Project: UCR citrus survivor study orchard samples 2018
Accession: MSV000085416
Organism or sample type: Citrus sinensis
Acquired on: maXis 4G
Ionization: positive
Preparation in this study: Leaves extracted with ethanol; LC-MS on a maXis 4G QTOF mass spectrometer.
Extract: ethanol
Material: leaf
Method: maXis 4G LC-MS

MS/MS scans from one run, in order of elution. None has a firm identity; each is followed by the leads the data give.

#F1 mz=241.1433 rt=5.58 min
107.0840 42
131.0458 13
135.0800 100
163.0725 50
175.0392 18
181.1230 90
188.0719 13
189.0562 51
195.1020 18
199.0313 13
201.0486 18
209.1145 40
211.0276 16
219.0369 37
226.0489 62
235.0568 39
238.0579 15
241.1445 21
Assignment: Ion formula probably C13H21O4+. Some main peaks are unassigned, so the spectrum may be mixed.

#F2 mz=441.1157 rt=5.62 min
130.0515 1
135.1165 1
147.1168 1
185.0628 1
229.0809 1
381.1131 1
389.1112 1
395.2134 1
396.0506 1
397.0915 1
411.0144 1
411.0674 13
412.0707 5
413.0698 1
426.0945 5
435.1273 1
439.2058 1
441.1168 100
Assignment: Fragments with one fitting formula: 147.1168 C11H15+, 135.1165 C10H15+. No confident formula. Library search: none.

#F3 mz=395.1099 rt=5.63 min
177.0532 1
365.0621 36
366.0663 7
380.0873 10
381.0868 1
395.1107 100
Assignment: Likely Tangeritin, COc1ccc(-c2cc(=O)c3c(OC)c(OC)c(OC)c(OC)c3o2)cc1 or a close isomer (C20H20O7, [M+Na]+). Class: Flavonoids. Confidence 0.77.
Assigned peaks: 365.0621 = C18H14NaO7+ (C2H6 lost); 395.1107 = C20H20NaO7+ precursor
Candidates for C20H20O7 [M+Na]+, with the chance of each: 0.40 Tangeritin, COc1ccc(-c2cc(=O)c3c(OC)c(OC)c(OC)c(OC)c3o2)cc1; 0.05 5,6,7,8-tetramethoxy-2-(2-methoxyphenyl)chromen-4-one, COc1ccccc1-c1cc(=O)c2c(OC)c(OC)c(OC)c(OC)c2o1; 0.04 Sinensetin, COc1ccc(-c2cc(=O)c3c(OC)c(OC)c(OC)cc3o2)cc1OC; 0.51 other
